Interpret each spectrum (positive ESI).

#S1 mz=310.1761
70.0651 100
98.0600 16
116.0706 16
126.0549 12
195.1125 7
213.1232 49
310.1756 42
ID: Likely Pro-Pro-Pro, O=C(O)C1CCCN1C(=O)C1CCCN1C(=O)C1CCCN1 or a close isomer (C15H23N3O4, [M+H]+). Class: Polypeptides. Confidence 0.79. It comes off at 1.4 min.
Possible structures for C15H23N3O4 [M+H]+ (probability): Pro-Pro-Pro, O=C(O)C1CCCN1C(=O)C1CCCN1C(=O)C1CCCN1 (79%); something else (21%)
Peak assignments: 70.0651: C4H8N+; 98.0600: C5H8NO+; 116.0706: C5H10NO2+; 126.0549: C6H8NO2+; 195.1125: C10H15N2O2+; 213.1232: C10H17N2O3+ loss of C5H7NO; 310.1756: precursor

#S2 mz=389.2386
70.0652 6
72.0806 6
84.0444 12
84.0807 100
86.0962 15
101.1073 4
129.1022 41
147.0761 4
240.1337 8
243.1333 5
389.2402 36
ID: Likely formula C17H32N4O6 ([M+H]+, ion C17H33N4O6+). Confidence 0.97. It comes off at 1.4 min.
Possible structures for C17H32N4O6 [M+H]+ (probability): Lys-Glu-Ile, CCC(C)C(NC(=O)C(CCC(=O)O)NC(=O)C(N)CCCCN)C(=O)O (8%); Lys-Glu-Leu, CC(C)CC(NC(=O)C(CCC(=O)O)NC(=O)C(N)CCCCN)C(=O)O (8%); something else (84%)
Peak assignments: 70.0652: C4H8N+; 72.0806: C4H10N+; 84.0444: C4H6NO+; 84.0807: C5H10N+; 86.0962: C5H12N+; 101.1073: C5H13N2+; 129.1022: C6H13N2O+; 147.0761: C5H11N2O3+; 240.1337: C11H18N3O3+; 243.1333: C11H19N2O4+; 389.2402: precursor

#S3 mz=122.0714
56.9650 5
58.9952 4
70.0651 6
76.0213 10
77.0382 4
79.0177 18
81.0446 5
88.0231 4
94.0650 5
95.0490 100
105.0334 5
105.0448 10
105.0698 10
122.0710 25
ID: The ion is C6H8N3+. This scan alone may not settle the call. It comes off at 1.1 min.

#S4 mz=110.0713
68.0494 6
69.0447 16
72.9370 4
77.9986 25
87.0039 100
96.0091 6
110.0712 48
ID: Likely formula C5H7N3 ([M+H]+, ion C5H8N3+). Much of the strong signal is not assigned to this ion. It comes off at 1.0 min.

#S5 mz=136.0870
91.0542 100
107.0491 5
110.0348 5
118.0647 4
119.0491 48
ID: The ion is C7H10N3+. This scan alone may not settle the call. It comes off at 1.1 min.

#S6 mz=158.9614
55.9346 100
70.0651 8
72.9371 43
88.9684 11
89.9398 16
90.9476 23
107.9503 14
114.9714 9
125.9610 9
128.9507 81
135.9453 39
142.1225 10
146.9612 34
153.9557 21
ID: Likely inorganic or metal-containing ion. Confidence 0.80. It comes off at 1.4 min.

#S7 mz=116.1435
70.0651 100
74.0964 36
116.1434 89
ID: Tentative composition C7H18N+. It comes off at 1.3 min.

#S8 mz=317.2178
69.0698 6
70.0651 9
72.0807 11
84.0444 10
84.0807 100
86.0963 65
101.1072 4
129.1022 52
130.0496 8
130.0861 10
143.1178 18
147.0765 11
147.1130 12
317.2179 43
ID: [M+H]+ of C14H28N4O4; a weak lead is isoleucylglycyllysine, CCC(C)C(N)C(=O)NCC(=O)NC(CCCCN)C(=O)O or something close to it. Confidence 0.51. It comes off at 1.1 min.
Possible structures for C14H28N4O4 [M+H]+ (probability): leucylglycyllysine, CC(C)CC(N)C(=O)NCC(=O)NC(CCCCN)C(=O)O (15%); isoleucylglycyllysine, CCC(C)C(N)C(=O)NCC(=O)NC(CCCCN)C(=O)O (6%); something else (79%)
Peak assignments: 69.0698: C5H9+; 70.0651: C4H8N+; 72.0807: C4H10N+; 84.0444: C4H6NO+; 84.0807: C5H10N+; 86.0963: C5H12N+; 101.1072: C5H13N2+; 129.1022: C6H13N2O+; 130.0496: C5H8NO3+; 130.0861: C6H12NO2+; 143.1178: C7H15N2O+; 147.0765: C5H11N2O3+; 147.1130: C6H15N2O2+; 317.2179: precursor

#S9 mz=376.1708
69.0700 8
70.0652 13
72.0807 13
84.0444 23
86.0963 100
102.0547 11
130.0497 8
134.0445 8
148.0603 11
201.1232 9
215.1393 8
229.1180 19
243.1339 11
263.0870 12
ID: [M+H]+ of C15H25N3O8; a weak lead is Ile-Glu-Asp, CCC(C)C(N)C(=O)NC(CCC(=O)O)C(=O)NC(CC(=O)O)C(=O)O or something close to it. Confidence 0.52. It comes off at 1.6 min.
Possible structures for C15H25N3O8 [M+H]+ (probability): Ile-Glu-Asp, CCC(C)C(N)C(=O)NC(CCC(=O)O)C(=O)NC(CC(=O)O)C(=O)O (33%); Leu-Glu-Asp, CC(C)CC(N)C(=O)NC(CCC(=O)O)C(=O)NC(CC(=O)O)C(=O)O (5%); something else (62%)
Peak assignments: 69.0700: C5H9+; 70.0652: C4H8N+; 72.0807: C4H10N+; 84.0444: C4H6NO+; 86.0963: C5H12N+; 102.0547: C4H8NO2+; 130.0497: C5H8NO3+; 134.0445: C4H8NO4+; 148.0603: C5H10NO4+; 201.1232: C9H17N2O3+; 215.1393: C10H19N2O3+; 229.1180: C10H17N2O4+; 243.1339: C11H19N2O4+; 263.0870: C9H15N2O7+

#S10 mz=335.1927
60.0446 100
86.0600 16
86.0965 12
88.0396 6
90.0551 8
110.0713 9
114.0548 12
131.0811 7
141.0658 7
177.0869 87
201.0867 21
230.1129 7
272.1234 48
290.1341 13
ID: Likely formula C13H23N3O6 ([M+NH4]+, ion C13H27N4O6+). Confidence 0.81. It comes off at 1.4 min.
Peak assignments: 60.0446: C2H6NO+; 86.0600: C4H8NO+; 86.0965: C5H12N+; 88.0396: C3H6NO2+; 90.0551: C3H8NO2+; 110.0713: C5H8N3+; 114.0548: C5H8NO2+; 131.0811: C5H11N2O2+; 141.0658: C6H9N2O2+; 177.0869: C6H13N2O4+; 201.0867: C8H13N2O4+; 230.1129: C9H16N3O4+; 272.1234: C11H18N3O5+ loss of C2H9NO; 290.1341: C11H20N3O6+ loss of C2H7N

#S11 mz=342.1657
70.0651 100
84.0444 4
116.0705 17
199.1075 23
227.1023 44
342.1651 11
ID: Likely Pro-Glu-Pro, O=C(O)CCC(NC(=O)C1CCCN1)C(=O)N1CCCC1C(=O)O or a close isomer (C15H23N3O6, [M+H]+). Class: Polypeptides. Confidence 0.73. It comes off at 1.5 min.
Possible structures for C15H23N3O6 [M+H]+ (probability): Pro-Glu-Pro, O=C(O)CCC(NC(=O)C1CCCN1)C(=O)N1CCCC1C(=O)O (73%); something else (27%)
Peak assignments: 70.0651: C4H8N+; 84.0444: C4H6NO+; 116.0705: C5H10NO2+; 199.1075: C9H15N2O3+; 227.1023: C10H15N2O4+; 342.1651: precursor

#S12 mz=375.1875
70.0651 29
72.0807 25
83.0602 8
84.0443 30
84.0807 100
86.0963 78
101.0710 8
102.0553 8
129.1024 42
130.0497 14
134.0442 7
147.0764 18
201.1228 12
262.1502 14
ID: [M+H]+ of C15H26N4O7; a weak lead is Leu-Asp-Gln, CC(C)CC(N)C(=O)NC(CC(=O)O)C(=O)NC(CCC(N)=O)C(=O)O or something close to it. Confidence 0.50. It comes off at 1.4 min.
Peak assignments: 70.0651: C4H8N+; 72.0807: C4H10N+; 83.0602: C4H7N2+; 84.0443: C4H6NO+; 84.0807: C5H10N+; 86.0963: C5H12N+; 101.0710: C4H9N2O+; 102.0553: C4H8NO2+; 129.1024: C6H13N2O+; 130.0497: C5H8NO3+; 134.0442: C4H8NO4+; 147.0764: C5H11N2O3+; 201.1228: C9H17N2O3+

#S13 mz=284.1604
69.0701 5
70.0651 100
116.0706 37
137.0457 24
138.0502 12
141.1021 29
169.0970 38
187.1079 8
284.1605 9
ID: Likely Pro-Ala-Pro, CC(NC(=O)C1CCCN1)C(=O)N1CCCC1C(=O)O or a close isomer (C13H21N3O4, [M+H]+). Confidence 0.72. It comes off at 1.5 min.
Possible structures for C13H21N3O4 [M+H]+ (probability): Pro-Ala-Pro, CC(NC(=O)C1CCCN1)C(=O)N1CCCC1C(=O)O (72%); Ala-Pro-Pro, CC(N)C(=O)N1CCCC1C(=O)N1CCCC1C(=O)O (4%); something else (24%)
Peak assignments: 69.0701: C5H9+; 70.0651: C4H8N+; 116.0706: C5H10NO2+; 141.1021: C7H13N2O+; 169.0970: C8H13N2O2+; 187.1079: C8H15N2O3+ loss of C5H7NO; 284.1605: precursor

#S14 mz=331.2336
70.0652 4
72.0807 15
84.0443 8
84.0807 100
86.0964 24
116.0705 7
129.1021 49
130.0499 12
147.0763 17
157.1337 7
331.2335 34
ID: [M+H]+ of C15H30N4O4; a weak lead is Lys-Ala-Leu, CC(C)CC(NC(=O)C(C)NC(=O)C(N)CCCCN)C(=O)O or something close to it. Class: Polypeptides. Confidence 0.52. It comes off at 1.3 min.
Possible structures for C15H30N4O4 [M+H]+ (probability): Lys-Ala-Ile, CCC(C)C(NC(=O)C(C)NC(=O)C(N)CCCCN)C(=O)O (30%); Lys-Ala-Leu, CC(C)CC(NC(=O)C(C)NC(=O)C(N)CCCCN)C(=O)O (12%); Lys-Ile-Ala, CCC(C)C(NC(=O)C(N)CCCCN)C(=O)NC(C)C(=O)O (5%); something else (53%)
Peak assignments: 70.0652: C4H8N+; 72.0807: C4H10N+; 84.0443: C4H6NO+; 84.0807: C5H10N+; 86.0964: C5H12N+; 116.0705: C5H10NO2+; 129.1021: C6H13N2O+; 130.0499: C5H8NO3+; 147.0763: C5H11N2O3+; 157.1337: C8H17N2O+; 331.2335: precursor

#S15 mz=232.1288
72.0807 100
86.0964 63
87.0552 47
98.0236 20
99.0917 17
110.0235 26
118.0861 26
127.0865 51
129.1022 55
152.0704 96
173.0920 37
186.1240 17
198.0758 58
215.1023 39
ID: Likely Asn-Val, CC(C)C(NC(=O)C(N)CC(N)=O)C(=O)O or a close isomer (C9H17N3O4, [M+H]+). Class: Carboxylic acids and derivatives. Confidence 0.72. It comes off at 1.1 min.
Possible structures for C9H17N3O4 [M+H]+ (probability): Asn-Val, CC(C)C(NC(=O)C(N)CC(N)=O)C(=O)O (72%); something else (28%)
Peak assignments: 72.0807: C4H10N+; 86.0964: C5H12N+; 87.0552: C3H7N2O+; 98.0236: C4H4NO2+; 99.0917: C5H11N2+; 110.0235: C5H4NO2+; 118.0861: C5H12NO2+; 127.0865: C6H11N2O+; 129.1022: C6H13N2O+; 152.0704: C8H10NO2+ loss of CH8N2O2; 173.0920: C7H13N2O3+ loss of C2H5NO; 186.1240: C8H16N3O2+ loss of CH2O2; 215.1023: C9H15N2O4+ loss of NH3

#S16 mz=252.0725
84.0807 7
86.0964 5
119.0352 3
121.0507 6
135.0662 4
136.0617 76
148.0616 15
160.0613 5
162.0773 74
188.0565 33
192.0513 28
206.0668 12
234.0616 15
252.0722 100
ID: [M+H]+ of C9H9N5O4, probably 2-(9H-purin-6-ylamino)butanedioic acid, O=C(O)CC(Nc1ncnc2[nH]cnc12)C(=O)O. Class: Carboxylic acids and derivatives. Confidence 0.70. It comes off at 1.1 min.
Possible structures for C9H9N5O4 [M+H]+ (probability): 2-(9H-purin-6-ylamino)butanedioic acid, O=C(O)CC(Nc1ncnc2[nH]cnc12)C(=O)O (70%); something else (30%)
Peak assignments: 119.0352: C5H3N4+; 121.0507: C5H5N4+; 135.0662: C6H7N4+; 136.0617: C5H6N5+ protonated adenine; 148.0616: C6H6N5+; 160.0613: C7H6N5+ loss of C2H4O4; 162.0773: C7H8N5+ loss of C2H2O4; 188.0565: C8H6N5O+ loss of CH2O2 + H2O; 192.0513: C7H6N5O2+ loss of C2H4O2; 206.0668: C8H8N5O2+ loss of CH2O2; 234.0616: C9H8N5O3+ loss of H2O; 252.0722: precursor

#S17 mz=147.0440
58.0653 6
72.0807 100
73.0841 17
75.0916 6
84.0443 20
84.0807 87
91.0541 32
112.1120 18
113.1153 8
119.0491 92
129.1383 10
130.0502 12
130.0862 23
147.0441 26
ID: Neutral losses: CO to 119.0491. Small ions: 91.0541 C7H7+, 84.0807 C5H10N+, 84.0443 C4H6NO+, 72.0807 C4H10N+, 58.0653 C3H8N+. It comes off at 1.1 min.

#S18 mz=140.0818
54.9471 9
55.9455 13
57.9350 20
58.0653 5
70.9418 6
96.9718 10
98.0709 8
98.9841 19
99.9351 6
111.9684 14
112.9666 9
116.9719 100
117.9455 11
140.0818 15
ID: The ion is C6H10N3O+. This scan alone may not settle the call. Much of the strong signal is not assigned to this ion. It comes off at 1.0 min.

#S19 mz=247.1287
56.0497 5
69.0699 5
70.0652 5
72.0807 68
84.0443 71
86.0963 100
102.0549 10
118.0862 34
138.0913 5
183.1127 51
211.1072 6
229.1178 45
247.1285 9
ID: [M+H]+ of C10H18N2O5; a weak lead is H-glu-val-oh, CC(C)C(NC(=O)C(N)CCC(=O)O)C(=O)O or something close to it. Confidence 0.64. It comes off at 1.1 min.
Possible structures for C10H18N2O5 [M+H]+ (probability): H-glu-val-oh, CC(C)C(NC(=O)C(N)CCC(=O)O)C(=O)O (64%); gamma-glutamylvaline, CC(C)C(NC(=O)CCC(N)C(=O)O)C(=O)O (4%); something else (32%)
Peak assignments: 56.0497: C3H6N+; 69.0699: C5H9+; 70.0652: C4H8N+; 72.0807: C4H10N+; 84.0443: C4H6NO+; 86.0963: C5H12N+; 102.0549: C4H8NO2+; 118.0862: C5H12NO2+; 138.0913: C8H12NO+; 183.1127: C9H15N2O2+ loss of CH2O2 + H2O; 211.1072: C10H15N2O3+ loss of 2 H2O; 229.1178: C10H17N2O4+ loss of H2O; 247.1285: precursor

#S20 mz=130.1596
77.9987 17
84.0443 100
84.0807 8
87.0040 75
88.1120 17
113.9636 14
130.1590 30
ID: The ion is C8H20N+. Much of the strong signal is not assigned to this ion. It comes off at 1.0 min.

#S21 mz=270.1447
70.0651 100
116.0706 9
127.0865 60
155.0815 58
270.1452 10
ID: Likely Gly-Pro-Pro, NCC(=O)N1CCCC1C(=O)N1CCCC1C(=O)O or a close isomer (C12H19N3O4, [M+H]+). Confidence 0.81. It comes off at 1.4 min.
Possible structures for C12H19N3O4 [M+H]+ (probability): Gly-Pro-Pro, NCC(=O)N1CCCC1C(=O)N1CCCC1C(=O)O (81%); something else (19%)
Peak assignments: 70.0651: C4H8N+; 116.0706: C5H10NO2+; 127.0865: C6H11N2O+; 155.0815: C7H11N2O2+; 270.1452: precursor

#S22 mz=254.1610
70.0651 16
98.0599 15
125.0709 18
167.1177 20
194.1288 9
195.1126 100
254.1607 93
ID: [M+H]+ of C11H19N5O2; a weak lead is Verpacamide A, NC(N)=NCCCC1NC(=O)C2CCCN2C1=O or something close to it. Confidence 0.59. It comes off at 1.2 min.
Possible structures for C11H19N5O2 [M+H]+ (probability): Verpacamide A, NC(N)=NCCCC1NC(=O)C2CCCN2C1=O (59%); something else (41%)
Peak assignments: 70.0651: C4H8N+; 98.0599: C5H8NO+; 125.0709: C6H9N2O+; 167.1177: C9H15N2O+ loss of C2H5N3O; 194.1288: C10H16N3O+ loss of CH4N2O; 195.1126: C10H15N2O2+ loss of CH5N3; 254.1607: precursor

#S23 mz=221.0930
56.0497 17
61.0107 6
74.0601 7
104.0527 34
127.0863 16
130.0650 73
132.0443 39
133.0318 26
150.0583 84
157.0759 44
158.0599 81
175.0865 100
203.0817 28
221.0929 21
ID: Likely formula C11H12N2O3 ([M+H]+, ion C11H13N2O3+). This scan alone may not settle the call. Confidence 0.76. It comes off at 1.2 min.
Possible structures for C11H12N2O3 [M+H]+ (probability): Oxindolylalanine, NC(CC1C(=O)Nc2ccccc21)C(=O)O (28%); 2-amino-3-(3-hydroxyindol-3-yl)propanoic acid, NC(CC1(O)C=Nc2ccccc21)C(=O)O (4%); O=CC1CC2(O)c3ccccc3NC2(O)N1 (3%); something else (65%)
Peak assignments: 56.0497: C3H6N+; 74.0601: C3H8NO+; 130.0650: C9H8N+ loss of C2H5NO3; 132.0443: C8H6NO+ loss of C3H7NO2; 157.0759: C10H9N2+ loss of CH2O2 + H2O; 158.0599: C10H8NO+ loss of CH5NO2; 175.0865: C10H11N2O+ loss of CH2O2; 203.0817: C11H11N2O2+ loss of H2O; 221.0929: precursor

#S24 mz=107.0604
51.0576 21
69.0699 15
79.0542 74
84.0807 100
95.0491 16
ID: Likely formula C6H6N2 ([M+H]+, ion C6H7N2+). It comes off at 1.0 min.

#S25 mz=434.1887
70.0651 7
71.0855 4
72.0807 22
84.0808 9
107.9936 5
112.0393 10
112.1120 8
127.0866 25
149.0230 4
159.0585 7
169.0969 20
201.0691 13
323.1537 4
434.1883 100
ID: Tentative composition C17H32N5O4S2+. Confidence 0.64. It comes off at 1.5 min.
Peak assignments: 70.0651: C4H8N+; 71.0855: C5H11+; 72.0807: C4H10N+; 84.0808: C5H10N+; 107.9936: C2H6NS2+; 112.0393: C5H6NO2+; 112.1120: C7H14N+; 127.0866: C6H11N2O+; 149.0230: C8H5O3+; 159.0585: C6H11N2OS+; 169.0969: C8H13N2O2+; 323.1537: C15H23N4O2S+; 434.1883: precursor

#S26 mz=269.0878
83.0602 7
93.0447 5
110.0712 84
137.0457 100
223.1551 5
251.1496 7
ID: [M+H]+ of C10H12N4O5, probably Inosine, O=c1nc[nH]c2c1ncn2C1OC(CO)C(O)C1O. Confidence 0.85. It comes off at 1.1 min.
Possible structures for C10H12N4O5 [M+H]+ (probability): Inosine, O=c1nc[nH]c2c1ncn2C1OC(CO)C(O)C1O (85%); Allopurinol riboside, OCC1OC(n2ncc3c(O)ncnc32)C(O)C1O (7%); something else (8%)
Peak assignments: 83.0602: C4H7N2+; 93.0447: C5H5N2+; 110.0712: C5H8N3+; 137.0457: C5H5N4O+

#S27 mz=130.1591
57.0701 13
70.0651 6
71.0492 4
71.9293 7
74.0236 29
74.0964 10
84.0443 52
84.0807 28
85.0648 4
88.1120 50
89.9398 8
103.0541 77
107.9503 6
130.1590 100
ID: Tentative composition C8H20N+. Much of the strong signal is not assigned to this ion. It comes off at 1.5 min.

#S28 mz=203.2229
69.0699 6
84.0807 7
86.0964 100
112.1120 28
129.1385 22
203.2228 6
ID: [M+H]+ of C10H26N4, probably Spermine, NCCCNCCCCNCCCN. Confidence 0.85. It comes off at 1.3 min.
Possible structures for C10H26N4 [M+H]+ (probability): Spermine, NCCCNCCCCNCCCN (85%); something else (15%)
Peak assignments: 69.0699: C5H9+; 84.0807: C5H10N+; 86.0964: C5H12N+; 129.1385: C7H17N2+ loss of C3H10N2; 203.2228: precursor

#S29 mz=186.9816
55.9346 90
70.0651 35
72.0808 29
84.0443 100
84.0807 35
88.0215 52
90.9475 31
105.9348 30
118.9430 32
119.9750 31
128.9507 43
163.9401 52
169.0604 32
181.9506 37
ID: Likely inorganic or metal-containing ion. Confidence 0.80. It comes off at 1.1 min.

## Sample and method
Species: Mus musculus
MS platform: Q Exactive
Data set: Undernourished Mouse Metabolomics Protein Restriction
